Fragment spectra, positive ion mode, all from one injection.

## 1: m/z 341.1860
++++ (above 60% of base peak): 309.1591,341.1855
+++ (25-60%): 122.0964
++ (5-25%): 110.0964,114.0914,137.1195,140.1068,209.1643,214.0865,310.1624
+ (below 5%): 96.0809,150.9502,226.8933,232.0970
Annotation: Low-mass fragments fit 140.1068 C8H14NO+, 122.0964 C8H12N+, 114.0914 C6H12NO+, 110.0964 C7H12N+. Retention 111 s.

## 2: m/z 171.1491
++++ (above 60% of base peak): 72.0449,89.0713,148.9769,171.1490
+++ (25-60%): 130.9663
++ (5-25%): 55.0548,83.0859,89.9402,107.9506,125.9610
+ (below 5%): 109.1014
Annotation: Low-mass fragments fit 89.0713 C3H9N2O+, 83.0859 C6H11+, 72.0449 C3H6NO+. Retention 111 s.

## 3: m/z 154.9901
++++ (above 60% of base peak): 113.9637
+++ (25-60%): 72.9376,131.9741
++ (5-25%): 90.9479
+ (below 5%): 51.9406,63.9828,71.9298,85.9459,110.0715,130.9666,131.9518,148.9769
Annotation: Reads as inorganic or metal-containing ion. (p = 0.80). Retention 117 s.

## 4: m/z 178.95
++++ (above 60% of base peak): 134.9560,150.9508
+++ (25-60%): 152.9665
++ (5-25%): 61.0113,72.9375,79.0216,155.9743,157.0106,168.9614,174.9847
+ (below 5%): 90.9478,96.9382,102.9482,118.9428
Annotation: Reads as inorganic or metal-containing ion. (p = 0.80). Retention 118 s.

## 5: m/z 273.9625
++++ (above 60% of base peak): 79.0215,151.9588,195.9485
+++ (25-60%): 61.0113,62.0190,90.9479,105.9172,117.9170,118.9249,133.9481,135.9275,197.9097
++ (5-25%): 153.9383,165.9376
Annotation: Reads as inorganic or metal-containing ion. (p = 0.80). Retention 114 s.

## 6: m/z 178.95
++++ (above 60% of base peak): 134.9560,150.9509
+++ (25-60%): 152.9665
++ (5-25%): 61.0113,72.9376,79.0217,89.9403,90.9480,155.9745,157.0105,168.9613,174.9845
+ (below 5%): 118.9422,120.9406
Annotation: Reads as inorganic or metal-containing ion. (p = 0.80). Retention 114 s.

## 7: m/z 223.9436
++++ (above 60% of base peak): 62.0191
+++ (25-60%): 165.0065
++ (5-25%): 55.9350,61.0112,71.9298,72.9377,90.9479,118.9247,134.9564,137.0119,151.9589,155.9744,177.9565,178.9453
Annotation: Reads as inorganic or metal-containing ion. (p = 0.80). Retention 107 s.

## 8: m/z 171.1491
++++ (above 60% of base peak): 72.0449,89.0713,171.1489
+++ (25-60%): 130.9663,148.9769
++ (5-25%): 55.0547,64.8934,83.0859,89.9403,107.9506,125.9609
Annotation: Low-mass fragments fit 89.0713 C3H9N2O+, 83.0859 C6H11+, 72.0449 C3H6NO+, 55.0547 C4H7+. Retention 107 s.

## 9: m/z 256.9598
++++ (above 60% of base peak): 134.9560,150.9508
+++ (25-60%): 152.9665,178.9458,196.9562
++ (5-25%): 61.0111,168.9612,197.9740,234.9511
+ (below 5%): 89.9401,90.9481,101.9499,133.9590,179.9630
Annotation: Reads as inorganic or metal-containing ion. (p = 0.80). Retention 107 s.

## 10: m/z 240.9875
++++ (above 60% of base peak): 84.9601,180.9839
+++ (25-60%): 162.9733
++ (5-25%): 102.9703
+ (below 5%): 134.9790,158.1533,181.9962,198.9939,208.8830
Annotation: Reads as inorganic or metal-containing ion. (p = 0.80). Retention 114 s.

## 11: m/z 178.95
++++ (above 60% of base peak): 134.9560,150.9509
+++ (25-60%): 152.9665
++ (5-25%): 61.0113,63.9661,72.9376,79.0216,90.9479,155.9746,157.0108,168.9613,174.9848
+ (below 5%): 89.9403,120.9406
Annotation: Reads as inorganic or metal-containing ion. (p = 0.80). Retention 110 s.

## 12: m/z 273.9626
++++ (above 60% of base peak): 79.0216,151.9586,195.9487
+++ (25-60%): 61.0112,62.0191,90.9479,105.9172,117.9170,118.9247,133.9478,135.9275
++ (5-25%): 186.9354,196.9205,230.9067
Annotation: Reads as inorganic or metal-containing ion. (p = 0.80). Retention 110 s.

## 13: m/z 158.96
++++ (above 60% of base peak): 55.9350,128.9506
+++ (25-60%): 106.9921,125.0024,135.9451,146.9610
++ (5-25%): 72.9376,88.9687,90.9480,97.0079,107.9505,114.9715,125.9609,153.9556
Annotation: Reads as inorganic or metal-containing ion. (p = 0.80). Retention 116 s.

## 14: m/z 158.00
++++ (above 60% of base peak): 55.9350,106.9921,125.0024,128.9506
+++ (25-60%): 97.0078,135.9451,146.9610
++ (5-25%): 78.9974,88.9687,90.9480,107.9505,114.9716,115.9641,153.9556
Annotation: Reads as inorganic or metal-containing ion. (p = 0.80). Retention 115 s.

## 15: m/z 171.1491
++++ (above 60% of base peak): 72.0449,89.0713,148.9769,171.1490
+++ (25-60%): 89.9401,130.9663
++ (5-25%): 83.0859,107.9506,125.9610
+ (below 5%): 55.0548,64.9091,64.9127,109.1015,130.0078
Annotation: Low-mass fragments fit 89.0713 C3H9N2O+, 83.0859 C6H11+, 72.0449 C3H6NO+. Retention 114 s.

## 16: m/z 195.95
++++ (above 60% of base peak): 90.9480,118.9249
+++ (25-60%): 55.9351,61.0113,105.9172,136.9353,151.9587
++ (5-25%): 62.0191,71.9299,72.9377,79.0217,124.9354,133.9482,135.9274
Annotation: Reads as inorganic or metal-containing ion. (p = 0.80). Retention 113 s.

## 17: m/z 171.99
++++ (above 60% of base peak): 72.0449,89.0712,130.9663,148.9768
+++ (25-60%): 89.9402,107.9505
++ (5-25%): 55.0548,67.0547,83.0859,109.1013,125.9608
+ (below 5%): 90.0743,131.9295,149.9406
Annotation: Reads as inorganic or metal-containing ion. (p = 0.80). Retention 114 s.

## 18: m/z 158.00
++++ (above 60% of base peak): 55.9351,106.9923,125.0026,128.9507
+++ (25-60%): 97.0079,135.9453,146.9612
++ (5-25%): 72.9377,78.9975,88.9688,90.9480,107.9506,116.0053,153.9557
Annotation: Reads as inorganic or metal-containing ion. (p = 0.80). Retention 108 s.

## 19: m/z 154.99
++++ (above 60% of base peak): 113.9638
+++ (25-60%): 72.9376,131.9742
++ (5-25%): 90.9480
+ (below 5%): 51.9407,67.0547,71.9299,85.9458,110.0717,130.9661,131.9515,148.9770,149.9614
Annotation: Reads as inorganic or metal-containing ion. (p = 0.80). Retention 113 s.

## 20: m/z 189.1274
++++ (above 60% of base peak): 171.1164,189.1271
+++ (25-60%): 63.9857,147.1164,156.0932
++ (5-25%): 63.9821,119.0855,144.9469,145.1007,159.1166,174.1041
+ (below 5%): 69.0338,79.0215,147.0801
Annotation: Low-mass fragments fit 159.1166 C12H15+, 119.0855 C9H11+, 69.0338 C4H5O+. Retention 116 s.

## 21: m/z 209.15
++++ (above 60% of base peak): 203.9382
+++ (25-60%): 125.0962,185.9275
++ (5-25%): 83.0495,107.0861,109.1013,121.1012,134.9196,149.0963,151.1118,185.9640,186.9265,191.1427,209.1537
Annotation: No annotation. Retention 118 s.

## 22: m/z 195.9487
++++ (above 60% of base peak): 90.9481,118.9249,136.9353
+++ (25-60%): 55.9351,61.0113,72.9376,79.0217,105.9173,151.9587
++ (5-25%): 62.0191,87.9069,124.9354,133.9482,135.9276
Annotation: Reads as inorganic or metal-containing ion. (p = 0.80). Retention 109 s.

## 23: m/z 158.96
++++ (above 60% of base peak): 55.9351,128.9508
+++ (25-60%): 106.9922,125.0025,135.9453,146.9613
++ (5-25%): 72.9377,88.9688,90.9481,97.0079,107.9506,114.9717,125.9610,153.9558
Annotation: Reads as inorganic or metal-containing ion. (p = 0.80). Retention 112 s.

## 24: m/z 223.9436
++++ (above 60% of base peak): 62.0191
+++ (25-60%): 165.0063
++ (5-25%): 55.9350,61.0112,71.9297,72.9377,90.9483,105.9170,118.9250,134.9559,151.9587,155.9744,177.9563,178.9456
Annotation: Reads as inorganic or metal-containing ion. (p = 0.80). Retention 111 s.

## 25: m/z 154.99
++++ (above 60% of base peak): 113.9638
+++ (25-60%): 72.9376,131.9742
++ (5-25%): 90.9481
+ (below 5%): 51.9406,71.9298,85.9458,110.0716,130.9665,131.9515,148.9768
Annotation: Reads as inorganic or metal-containing ion. (p = 0.80). Retention 110 s.

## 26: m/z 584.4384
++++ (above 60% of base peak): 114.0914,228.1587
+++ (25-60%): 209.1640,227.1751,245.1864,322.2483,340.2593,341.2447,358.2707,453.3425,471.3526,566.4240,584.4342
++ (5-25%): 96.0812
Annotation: Low-mass fragments fit 114.0914 C6H12NO+, 96.0812 C6H10N+. Retention 115 s.

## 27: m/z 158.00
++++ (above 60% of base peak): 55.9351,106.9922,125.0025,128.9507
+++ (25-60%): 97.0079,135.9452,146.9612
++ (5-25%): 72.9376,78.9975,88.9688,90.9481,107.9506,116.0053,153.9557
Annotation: Reads as inorganic or metal-containing ion. (p = 0.80). Retention 111 s.

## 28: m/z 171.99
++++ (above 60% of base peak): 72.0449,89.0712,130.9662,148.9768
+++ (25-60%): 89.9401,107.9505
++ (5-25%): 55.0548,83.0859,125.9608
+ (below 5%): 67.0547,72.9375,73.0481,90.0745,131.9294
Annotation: Reads as inorganic or metal-containing ion. (p = 0.80). Retention 117 s.

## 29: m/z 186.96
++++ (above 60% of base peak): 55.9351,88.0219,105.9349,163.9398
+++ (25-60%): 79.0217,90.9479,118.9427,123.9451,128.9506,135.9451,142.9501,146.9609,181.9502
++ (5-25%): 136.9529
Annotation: Reads as inorganic or metal-containing ion. (p = 0.80). Retention 114 s.

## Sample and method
Species: Euphorbiaceae
Instrument: Q-Exactive Plus
Preparation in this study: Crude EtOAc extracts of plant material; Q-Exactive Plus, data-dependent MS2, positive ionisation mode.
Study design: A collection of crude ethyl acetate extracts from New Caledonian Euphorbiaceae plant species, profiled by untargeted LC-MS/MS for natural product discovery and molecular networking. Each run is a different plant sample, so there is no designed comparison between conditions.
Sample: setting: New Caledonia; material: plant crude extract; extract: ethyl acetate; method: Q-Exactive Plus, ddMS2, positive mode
Project: New Caledonian Euphorbiaceae part1
MassIVE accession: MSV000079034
